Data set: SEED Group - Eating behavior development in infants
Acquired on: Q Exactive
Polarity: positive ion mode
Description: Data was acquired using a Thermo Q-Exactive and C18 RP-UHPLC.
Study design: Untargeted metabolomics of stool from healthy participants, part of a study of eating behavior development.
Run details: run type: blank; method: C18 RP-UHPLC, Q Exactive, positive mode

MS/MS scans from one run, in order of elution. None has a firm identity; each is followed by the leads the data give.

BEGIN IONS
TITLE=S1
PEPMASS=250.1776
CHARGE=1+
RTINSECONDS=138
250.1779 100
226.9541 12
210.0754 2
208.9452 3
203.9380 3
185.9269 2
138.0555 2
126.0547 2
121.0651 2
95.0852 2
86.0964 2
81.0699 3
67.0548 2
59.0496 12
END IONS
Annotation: Ion formula C13H25NNaO2+; adduct and structure open. Another ion of the same compound would help confirm this.

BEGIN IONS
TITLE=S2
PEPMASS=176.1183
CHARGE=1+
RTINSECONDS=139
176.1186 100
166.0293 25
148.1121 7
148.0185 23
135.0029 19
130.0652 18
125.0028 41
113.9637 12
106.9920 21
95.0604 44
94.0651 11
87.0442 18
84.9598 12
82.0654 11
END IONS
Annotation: Best ion formula, uncertain: C10H14N3+.

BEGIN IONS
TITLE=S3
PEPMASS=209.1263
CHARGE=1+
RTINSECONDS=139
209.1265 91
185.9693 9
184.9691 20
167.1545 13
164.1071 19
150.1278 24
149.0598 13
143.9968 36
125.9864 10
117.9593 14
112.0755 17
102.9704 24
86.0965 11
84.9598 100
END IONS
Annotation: Ion formula C9H18N2NaO2+; adduct and structure open. Another ion of the same compound would help confirm this. Much of the strong signal is not assigned to this ion.

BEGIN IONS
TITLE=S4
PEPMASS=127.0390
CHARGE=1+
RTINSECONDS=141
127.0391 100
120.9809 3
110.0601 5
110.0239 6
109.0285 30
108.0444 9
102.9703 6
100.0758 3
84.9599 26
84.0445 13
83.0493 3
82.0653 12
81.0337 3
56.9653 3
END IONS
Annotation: Ion formula C6H7O3+; adduct and structure open.

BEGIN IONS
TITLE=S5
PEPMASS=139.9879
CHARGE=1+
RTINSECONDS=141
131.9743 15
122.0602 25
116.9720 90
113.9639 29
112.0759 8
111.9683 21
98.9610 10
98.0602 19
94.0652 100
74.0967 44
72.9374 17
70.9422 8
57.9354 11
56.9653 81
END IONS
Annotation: Likely inorganic or metal-containing ion. This scan alone may not settle the call. Confidence 0.78.

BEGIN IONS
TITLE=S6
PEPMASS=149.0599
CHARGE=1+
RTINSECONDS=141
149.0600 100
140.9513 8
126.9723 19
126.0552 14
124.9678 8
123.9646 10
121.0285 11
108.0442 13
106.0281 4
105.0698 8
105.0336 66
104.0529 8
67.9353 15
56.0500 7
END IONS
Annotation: Best ion formula, uncertain: C9H9O2+.

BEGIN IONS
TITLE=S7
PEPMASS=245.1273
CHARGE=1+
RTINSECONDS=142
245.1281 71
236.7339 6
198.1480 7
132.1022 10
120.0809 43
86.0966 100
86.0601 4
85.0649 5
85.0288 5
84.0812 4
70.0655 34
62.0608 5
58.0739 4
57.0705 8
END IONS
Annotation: Best ion formula, uncertain: C14H17N2O2+. This scan alone may not settle the call. Confidence 0.78.
Peak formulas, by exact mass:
- m/z 57.0705 C4H9+ loss of C10H8N2O2
- m/z 62.0608 C2H8NO+ loss of C12H9NO
- m/z 70.0655 C4H8N+ loss of C10H9NO2
- m/z 84.0812 C5H10N+ loss of C9H7NO2
- m/z 85.0288 C4H5O2+ loss of C10H12N2
- m/z 85.0649 C5H9O+ loss of C9H8N2O
- m/z 86.0966 C5H12N+ loss of C9H5NO2
- m/z 120.0809 C8H10N+ loss of C6H7NO2
- m/z 245.1281 precursor
Chance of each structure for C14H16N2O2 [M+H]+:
- CCC1NC(C(=O)O)Cc2c1[nH]c1ccccc21 18%
- CC1(C)NC(C(=O)O)Cc2c1[nH]c1ccccc21 10%
- not listed 72%

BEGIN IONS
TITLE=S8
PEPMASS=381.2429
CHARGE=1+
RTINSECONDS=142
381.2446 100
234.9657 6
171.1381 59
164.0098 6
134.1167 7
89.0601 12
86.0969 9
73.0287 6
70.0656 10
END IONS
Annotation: Fragments with one fitting formula: 89.0601 C4H9O2+, 86.0969 C5H12N+, 73.0287 C3H5O2+, 70.0656 C4H8N+. Often a marker: 89.0601 (polyethylene glycol unit), 86.0969 (leucine or isoleucine immonium), 70.0656 (proline immonium); isomers are possible.

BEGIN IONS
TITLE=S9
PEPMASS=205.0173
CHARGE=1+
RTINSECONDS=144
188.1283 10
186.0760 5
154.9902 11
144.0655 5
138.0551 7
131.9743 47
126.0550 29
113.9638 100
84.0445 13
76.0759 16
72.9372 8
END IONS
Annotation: Likely inorganic or metal-containing ion. This scan alone may not settle the call. Confidence 0.78.

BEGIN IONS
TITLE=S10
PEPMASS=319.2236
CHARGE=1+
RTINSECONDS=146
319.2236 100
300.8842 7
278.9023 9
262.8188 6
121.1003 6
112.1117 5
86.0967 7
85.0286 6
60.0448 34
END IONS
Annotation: Fragments with one fitting formula: 112.1117 C7H14N+, 86.0967 C5H12N+, 85.0286 C4H5O2+, 60.0448 C2H6NO+. Often a marker: 86.0967 (leucine or isoleucine immonium); isomers are possible.

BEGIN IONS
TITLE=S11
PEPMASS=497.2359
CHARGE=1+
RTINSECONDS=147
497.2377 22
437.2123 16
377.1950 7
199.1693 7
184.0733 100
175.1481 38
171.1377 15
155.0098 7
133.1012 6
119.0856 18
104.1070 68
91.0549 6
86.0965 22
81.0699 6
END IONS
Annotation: Fragments with one fitting formula: 133.1012 C10H13+, 119.0856 C9H11+, 104.1070 C5H14NO+, 91.0549 C7H7+, 86.0965 C5H12N+, 81.0699 C6H9+. Often a marker: 104.1070 (choline); isomers are possible.

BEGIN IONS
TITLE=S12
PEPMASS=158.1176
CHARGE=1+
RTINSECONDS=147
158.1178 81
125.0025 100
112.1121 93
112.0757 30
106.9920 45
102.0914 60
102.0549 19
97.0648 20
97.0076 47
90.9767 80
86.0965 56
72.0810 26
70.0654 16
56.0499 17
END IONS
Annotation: C8H16NO2+; most likely C8H15NO2 as [M+H]+. No structure assigned. Confidence 0.87.
Peak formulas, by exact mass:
- m/z 56.0499 C3H6N+ loss of C5H10O2
- m/z 70.0654 C4H8N+ loss of C4H8O2
- m/z 72.0810 C4H10N+ loss of C4H6O2
- m/z 86.0965 C5H12N+ loss of C3H4O2
- m/z 97.0648 C6H9O+ loss of C2H7NO
- m/z 102.0549 C4H8NO2+ loss of C4H8
- m/z 102.0914 C5H12NO+ loss of C3H4O
- m/z 112.0757 C6H10NO+ loss of C2H6O
- m/z 112.1121 C7H14N+ loss of CH2O2
- m/z 158.1178 precursor

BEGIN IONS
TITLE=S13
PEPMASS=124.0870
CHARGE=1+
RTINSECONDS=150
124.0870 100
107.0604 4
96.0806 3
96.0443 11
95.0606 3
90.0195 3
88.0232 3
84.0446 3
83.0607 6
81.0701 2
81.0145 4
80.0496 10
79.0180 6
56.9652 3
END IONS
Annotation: Ion formula C6H10N3+; adduct and structure open. This scan alone may not settle the call.

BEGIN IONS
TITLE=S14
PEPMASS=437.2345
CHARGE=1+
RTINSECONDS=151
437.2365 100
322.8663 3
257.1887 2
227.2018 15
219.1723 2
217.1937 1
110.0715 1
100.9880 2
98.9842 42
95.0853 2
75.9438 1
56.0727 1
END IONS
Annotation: [M+Na]+ of C18H38O10, probably Nonaethylene glycol, OCCOCCOCCOCCOCCOCCOCCOCCOCCO. Class: Organooxygen compounds. Another ion of the same compound would help confirm this. Confidence 0.81.
Peak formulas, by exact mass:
- m/z 95.0853 C7H11+
- m/z 227.2018 C14H27O2+
- m/z 437.2365 precursor

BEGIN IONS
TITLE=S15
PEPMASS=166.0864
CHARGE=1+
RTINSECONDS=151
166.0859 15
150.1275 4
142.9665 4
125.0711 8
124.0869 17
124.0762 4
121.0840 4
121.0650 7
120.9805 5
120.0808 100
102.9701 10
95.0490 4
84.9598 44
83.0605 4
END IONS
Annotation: [M+H]+ of C9H11NO2; probably Phenylalanine, NC(Cc1ccccc1)C(=O)O or a near isomer. Class: Carboxylic acids and derivatives. Confidence 0.73.
Peak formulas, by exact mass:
- m/z 95.0490 C6H7O+ loss of C3H5NO
- m/z 120.0808 C8H10N+ loss of CH2O2
- m/z 121.0650 C8H9O+ loss of CH3NO
- m/z 166.0859 precursor
Chance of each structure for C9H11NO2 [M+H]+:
- Phenylalanine, NC(Cc1ccccc1)C(=O)O 43%
- not listed 57%

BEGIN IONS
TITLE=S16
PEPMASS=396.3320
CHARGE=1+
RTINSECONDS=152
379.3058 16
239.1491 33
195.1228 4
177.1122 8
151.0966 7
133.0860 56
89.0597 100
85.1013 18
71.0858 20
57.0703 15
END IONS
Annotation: [M+NH4]+ of C20H42O6; a weak lead is 2-[2-[2-[2-(2-decoxyethoxy)ethoxy]ethoxy]ethoxy]ethanol, CCCCCCCCCCOCCOCCOCCOCCOCCO or something close to it. Class: Organooxygen compounds. Confidence 0.52.
Peak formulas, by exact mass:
- m/z 57.0703 C4H9+
- m/z 71.0858 C5H11+
- m/z 85.1013 C6H13+
- m/z 89.0597 C4H9O2+
- m/z 133.0860 C6H13O3+
- m/z 151.0966 C6H15O4+
- m/z 177.1122 C8H17O4+
- m/z 239.1491 C10H23O6+ loss of C10H23N
- m/z 379.3058 C20H43O6+ loss of NH3
Chance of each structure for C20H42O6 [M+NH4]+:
- 2-[2-[2-[2-(2-decoxyethoxy)ethoxy]ethoxy]ethoxy]ethanol, CCCCCCCCCCOCCOCCOCCOCCOCCO 52%
- CCCCC(C)CCCCOCCOCCOCCOCCOCCO 6%
- CCCCCCC(C)CCOCCOCCOCCOCCOCCO 5%
- CC(C)CCCCCCCOCCOCCOCCOCCOCCO 4%
- CCCCCC(C)CCCOCCOCCOCCOCCOCCO 4%
- not listed 29%

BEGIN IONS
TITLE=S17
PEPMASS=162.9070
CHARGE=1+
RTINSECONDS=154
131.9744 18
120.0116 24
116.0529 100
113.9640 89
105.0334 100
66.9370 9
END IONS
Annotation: Likely inorganic or metal-containing ion. This scan alone may not settle the call. Confidence 0.75.

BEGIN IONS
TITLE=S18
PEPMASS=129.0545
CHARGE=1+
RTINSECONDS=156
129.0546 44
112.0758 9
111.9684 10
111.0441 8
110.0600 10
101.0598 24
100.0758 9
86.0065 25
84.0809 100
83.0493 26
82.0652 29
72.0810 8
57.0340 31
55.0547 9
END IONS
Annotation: Neutral losses: CO to 101.0598, CH2O2 to 83.0493. Fragments with one fitting formula: 101.0598 C5H9O2+, 83.0493 C5H7O+, 57.0340 C3H5O+, 55.0547 C4H7+.

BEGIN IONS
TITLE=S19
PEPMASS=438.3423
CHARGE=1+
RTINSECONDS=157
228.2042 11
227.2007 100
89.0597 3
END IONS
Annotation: [M+NH4]+ of C22H44O7; probably CCCCCCCCCCCC(=O)OCCOCCOCCOCCOCCO or a near isomer. Class: Fatty Acyls. Confidence 0.74.
Peak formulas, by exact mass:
- m/z 227.2007 C14H27O2+
Chance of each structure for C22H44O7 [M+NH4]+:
- CCCCCCCCCCCC(=O)OCCOCCOCCOCCOCCO 74%
- not listed 26%

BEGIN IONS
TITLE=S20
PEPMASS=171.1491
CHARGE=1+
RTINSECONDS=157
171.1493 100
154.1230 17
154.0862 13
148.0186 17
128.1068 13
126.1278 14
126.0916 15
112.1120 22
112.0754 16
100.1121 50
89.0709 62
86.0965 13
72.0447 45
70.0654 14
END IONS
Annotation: C9H19N2O+; most likely C9H18N2O as [M+H]+. No structure assigned. Confidence 0.84.
Peak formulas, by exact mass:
- m/z 70.0654 C4H8N+ loss of C5H11NO
- m/z 72.0447 C3H6NO+ loss of C6H13N
- m/z 86.0965 C5H12N+ loss of C4H7NO
- m/z 89.0709 C3H9N2O+ loss of C6H10
- m/z 100.1121 C6H14N+ loss of C3H5NO
- m/z 112.0754 C6H10NO+ loss of C3H9N
- m/z 112.1120 C7H14N+ loss of C2H5NO
- m/z 126.0916 C7H12NO+ loss of C2H7N
- m/z 126.1278 C8H16N+ loss of CH3NO
- m/z 128.1068 C7H14NO+ loss of C2H5N
- m/z 154.1230 C9H16NO+ loss of NH3
- m/z 171.1493 precursor

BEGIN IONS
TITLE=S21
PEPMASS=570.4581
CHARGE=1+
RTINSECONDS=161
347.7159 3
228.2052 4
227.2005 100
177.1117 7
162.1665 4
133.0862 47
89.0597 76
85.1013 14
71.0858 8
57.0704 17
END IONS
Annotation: [M+NH4]+ of C29H60O9; a weak lead is CCCCCCCCCCCCCOCCOCCOCCOCCOCCOCCOCCOCCO or something close to it. Class: Organooxygen compounds. Confidence 0.52.
Peak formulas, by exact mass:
- m/z 57.0704 C4H9+
- m/z 71.0858 C5H11+
- m/z 85.1013 C6H13+
- m/z 89.0597 C4H9O2+
- m/z 133.0862 C6H13O3+
- m/z 177.1117 C8H17O4+
- m/z 227.2005 C14H27O2+
Chance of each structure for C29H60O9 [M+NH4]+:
- CCCCCCCCCCCCCOCCOCCOCCOCCOCCOCCOCCOCCO 42%
- CC(C)CCCCCCCCCCOCCOCCOCCOCCOCCOCCOCCOCCO 5%
- CCCCCCCCCCCC(C)OCCOCCOCCOCCOCCOCCOCCOCCO 4%
- not listed 49%

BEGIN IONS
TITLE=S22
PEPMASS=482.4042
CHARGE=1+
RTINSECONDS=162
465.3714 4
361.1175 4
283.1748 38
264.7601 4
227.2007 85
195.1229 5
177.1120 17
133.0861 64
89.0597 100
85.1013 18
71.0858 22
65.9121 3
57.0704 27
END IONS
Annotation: C25H56NO7+; most likely C25H52O7 as [M+NH4]+. No structure assigned. This scan alone may not settle the call. Confidence 0.89.
Peak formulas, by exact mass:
- m/z 57.0704 C4H9+
- m/z 71.0858 C5H11+
- m/z 85.1013 C6H13+
- m/z 195.1229 C8H19O5+
- m/z 227.2007 C14H27O2+
- m/z 283.1748 C12H27O7+ loss of C13H29N
Chance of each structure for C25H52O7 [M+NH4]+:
- CCCCCCCCCCCCCOCCOCCOCCOCCOCCOCCO 38%
- CC(C)CCCCCCCCCCOCCOCCOCCOCCOCCOCCO 3%
- not listed 59%

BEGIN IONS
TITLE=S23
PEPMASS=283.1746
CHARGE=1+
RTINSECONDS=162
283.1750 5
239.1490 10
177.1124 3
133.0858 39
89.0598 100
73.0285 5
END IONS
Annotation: [M+H]+ of C12H26O7; probably Hexaethylene glycol, OCCOCCOCCOCCOCCOCCO or a near isomer. Class: Organooxygen compounds. Confidence 0.85.
Peak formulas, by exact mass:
- m/z 73.0285 C3H5O2+
- m/z 89.0598 C4H9O2+ loss of C8H18O5
- m/z 133.0858 C6H13O3+ loss of C6H14O4
- m/z 239.1490 C10H23O6+ loss of C2H4O
- m/z 283.1750 precursor
Chance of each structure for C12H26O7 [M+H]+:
- Hexaethylene glycol, OCCOCCOCCOCCOCCOCCO 43%
- not listed 57%

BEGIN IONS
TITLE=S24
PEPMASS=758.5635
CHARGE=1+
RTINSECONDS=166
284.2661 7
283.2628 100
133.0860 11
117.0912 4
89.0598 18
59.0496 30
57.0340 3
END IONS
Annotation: [M+NH4]+ of C38H76O13; a weak lead is CCCCCCCCCCCCCCCC(=O)OCCOCCOCCOCCOCCOCCOCCOCCOCCOCCOCCO or something close to it. Confidence 0.51.
Peak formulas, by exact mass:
- m/z 59.0496 C3H7O+
- m/z 89.0598 C4H9O2+
- m/z 133.0860 C6H13O3+
- m/z 283.2628 C18H35O2+
Chance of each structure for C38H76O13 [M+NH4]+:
- CCCCCCCCCCCCCCCC(=O)OCCOCCOCCOCCOCCOCCOCCOCCOCCOCCOCCO 51%
- not listed 49%

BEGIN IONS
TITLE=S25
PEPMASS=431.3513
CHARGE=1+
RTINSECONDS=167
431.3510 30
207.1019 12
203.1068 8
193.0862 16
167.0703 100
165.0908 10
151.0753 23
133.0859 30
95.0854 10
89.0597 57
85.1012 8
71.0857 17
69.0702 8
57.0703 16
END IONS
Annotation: Best ion formula, uncertain: C28H47O3+. Confidence 0.73.
Peak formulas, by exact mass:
- m/z 57.0703 C4H9+
- m/z 69.0702 C5H9+
- m/z 71.0857 C5H11+
- m/z 85.1012 C6H13+
- m/z 95.0854 C7H11+
- m/z 151.0753 C9H11O2+
- m/z 165.0908 C10H13O2+
- m/z 167.0703 C9H11O3+
- m/z 193.0862 C11H13O3+
- m/z 203.1068 C13H15O2+
- m/z 207.1019 C12H15O3+
- m/z 431.3510 precursor
Chance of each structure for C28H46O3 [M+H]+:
- CC(=CCC1=C(O)C(C)=C(C)C(=O)C1=O)CCCC(C)CCCC(C)CCCC(C)C 14%
- CC1=C(C)C2=C(CCC(C)(CCCC(C)CCCC(C)CCCC(C)C)O2)C(=O)C1=O 10%
- COC1=C(CC=C(C)CCCC(C)CCCC(C)CCCC(C)C)C(=O)C(C)=CC1=O 6%
- not listed 70%

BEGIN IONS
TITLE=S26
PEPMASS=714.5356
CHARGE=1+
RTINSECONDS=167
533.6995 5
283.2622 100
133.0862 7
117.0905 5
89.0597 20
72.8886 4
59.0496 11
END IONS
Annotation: [M+NH4]+ of C36H72O12; a weak lead is CCCCCCCCCCCCCCCC(=O)OCCOCCOCCOCCOCCOCCOCCOCCOCCOCCO or something close to it. Class: Fatty Acyls. Confidence 0.60.
Peak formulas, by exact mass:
- m/z 59.0496 C3H7O+
- m/z 89.0597 C4H9O2+
- m/z 117.0905 C6H13O2+
- m/z 133.0862 C6H13O3+
- m/z 283.2622 C18H35O2+
Chance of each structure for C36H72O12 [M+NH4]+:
- CCCCCCCCCCCCCCCC(=O)OCCOCCOCCOCCOCCOCCOCCOCCOCCOCCO 60%
- not listed 40%

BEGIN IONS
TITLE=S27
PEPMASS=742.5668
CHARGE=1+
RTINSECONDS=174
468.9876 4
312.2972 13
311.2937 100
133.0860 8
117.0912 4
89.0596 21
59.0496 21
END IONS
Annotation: [M+NH4]+ of C38H76O12; a weak lead is CCCCCCCCCCCCCCCCCC(=O)OCCOCCOCCOCCOCCOCCOCCOCCOCCOCCO or something close to it. Confidence 0.50.
Peak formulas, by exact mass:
- m/z 59.0496 C3H7O+
- m/z 89.0596 C4H9O2+
- m/z 133.0860 C6H13O3+
- m/z 311.2937 C20H39O2+
Chance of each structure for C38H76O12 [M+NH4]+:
- CCCCCCCCCCCCCCCCCC(=O)OCCOCCOCCOCCOCCOCCOCCOCCOCCOCCO 50%
- not listed 50%

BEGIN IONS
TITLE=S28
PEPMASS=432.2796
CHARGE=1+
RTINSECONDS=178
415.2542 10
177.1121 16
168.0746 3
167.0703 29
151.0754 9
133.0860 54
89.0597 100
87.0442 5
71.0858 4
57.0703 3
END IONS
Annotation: [M+NH4]+ of C18H38O10, probably Nonaethylene glycol, OCCOCCOCCOCCOCCOCCOCCOCCOCCO. Class: Organooxygen compounds. Confidence 0.85.
Peak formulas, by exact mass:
- m/z 71.0858 C5H11+
- m/z 87.0442 C4H7O2+
- m/z 89.0597 C4H9O2+ (piece *CCOCCO)
- m/z 133.0860 C6H13O3+ (piece *CCOCCOCCO)
- m/z 151.0754 C9H11O2+
- m/z 167.0703 C9H11O3+
- m/z 177.1121 C8H17O4+ (piece *CCOCCOCCOCCO)
- m/z 415.2542 C18H39O10+ loss of NH3
Chance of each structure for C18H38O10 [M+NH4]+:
- Nonaethylene glycol, OCCOCCOCCOCCOCCOCCOCCOCCOCCO 85%
- not listed 15%

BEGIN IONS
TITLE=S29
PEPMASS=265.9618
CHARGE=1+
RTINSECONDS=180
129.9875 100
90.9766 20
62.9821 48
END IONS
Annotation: Likely inorganic or metal-containing ion. Confidence 0.80.
